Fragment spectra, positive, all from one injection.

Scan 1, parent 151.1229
strong (>30%): 124.1121 [C8H14N+] 151.1229 [C9H15N2+ (precursor)]
medium (5-30%): 56.9653 81.0703 [C6H9+] 95.0855 [C7H11+] 96.0809 [C6H10N+] 105.0699 [C8H9+] 107.0857 [C8H11+] 109.1010 [C8H13+] 123.0441
Result: C9H15N2+; most likely C9H14N2 as [M+H]+. No structure assigned. RT = 168 s.
Structure candidates for C9H14N2 [M+H]+, most likely first: N#CCN1C=CCCCCC1 (in silico) 7%; C=C(N=CN)C(=C)C(C)=CC 3%; none of these 90%

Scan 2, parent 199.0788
strong (>30%): 107.0492 [C7H7O+] 135.0804 [C9H11O+]
medium (5-30%): 152.1073 199.0785 [C10H15O2S+ (precursor)]
weak (<5%): 58.0657 108.0522 180.1009
Result: C10H15O2S+; most likely C10H14O2S as [M+H]+. No structure assigned. RT = 134 s

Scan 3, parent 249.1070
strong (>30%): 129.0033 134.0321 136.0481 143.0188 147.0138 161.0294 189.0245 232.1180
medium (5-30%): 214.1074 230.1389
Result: Best ion formula, uncertain: C8H14N6NaO2+. Another ion of the same compound would help confirm this. RT = 18 s

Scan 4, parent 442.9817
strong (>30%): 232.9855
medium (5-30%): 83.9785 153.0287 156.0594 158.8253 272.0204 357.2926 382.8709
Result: Tentative formulas, best first: C10H13N4O10P2S+ (score 0.48, explains 52%). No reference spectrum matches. RT = 119 s

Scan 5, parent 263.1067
strong (>30%): 245.0965 [C18H13O+] 263.1066 [C18H15O2+ (precursor)]
medium (5-30%): 107.0496 [C7H7O+] 119.0490 [C8H7O+] 135.0443 [C8H7O2+] 217.1010 [C17H13+] 235.1126 [C17H15O+] 248.0832 [C17H12O2+•]
weak (<5%): 169.0655 [C12H9O+] 261.0906
Result: C18H15O2+; most likely C18H14O2 as [M+H]+. No structure assigned. RT = 252 s

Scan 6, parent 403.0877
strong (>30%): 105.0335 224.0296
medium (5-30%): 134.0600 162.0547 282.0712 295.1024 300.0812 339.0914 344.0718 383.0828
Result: Mass differences fit HF to 383.0828. Tentative formulas, best first: C20H20ClN2O3S+ (score 0.16, explains 77%). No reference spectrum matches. RT = 85 s

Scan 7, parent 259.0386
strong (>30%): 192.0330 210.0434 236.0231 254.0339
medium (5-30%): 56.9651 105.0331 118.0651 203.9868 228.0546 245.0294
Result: Likely metal adduct ion. RT = 81 s

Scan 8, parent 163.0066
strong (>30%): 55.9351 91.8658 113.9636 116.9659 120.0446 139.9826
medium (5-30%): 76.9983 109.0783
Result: Likely inorganic or metal-containing ion. RT = 119 s

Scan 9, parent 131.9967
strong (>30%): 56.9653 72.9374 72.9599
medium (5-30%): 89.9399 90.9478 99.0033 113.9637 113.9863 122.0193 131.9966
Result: Likely inorganic or metal-containing ion. RT = 89 s

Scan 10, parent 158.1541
strong (>30%): 102.0914 [C5H12NO+] 158.1541 [C9H20NO+ (precursor)]
medium (5-30%): 57.0704 [C4H9+]
weak (<5%): 55.9349 90.9767 117.0699 117.9591 125.0027 128.9512 131.0860
Result: C9H20NO+; most likely C9H19NO as [M+H]+. No structure assigned. A better scan would help confirm this. RT = 274 s.
Structure candidates for C9H19NO [M+H]+, most likely first: 3-methyl-N-(2-methylpropyl)butanamide, CC(C)CNC(=O)CC(C)C 4%; N,N-dibutylformamide, CCCCN(C=O)CCCC 4%; N-(2-methylpropyl)pentanamide, CCCCC(=O)NCC(C)C 4%; none of these 88%

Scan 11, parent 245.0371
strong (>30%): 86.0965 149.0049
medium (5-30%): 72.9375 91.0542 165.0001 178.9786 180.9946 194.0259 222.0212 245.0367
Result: By mass alone: 91.0542 C7H7+. Possible markers: 91.0542 (benzyl or tropylium). Formula: undetermined. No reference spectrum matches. RT = 115 s

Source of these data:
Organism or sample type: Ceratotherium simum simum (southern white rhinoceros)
MS platform: Q Exactive
Run details: material: feces; sex: female; latitude and longitude as deposited: 32.88 N, 117.23 W; health: healthy; method: C18 reverse phase, positive ESI, Q Exactive; setting: zoo; extract: methanol-water (1:1)
Data set: SD Zoo - Rhino fecal samples 2019
Keywords: Rhino, fecal
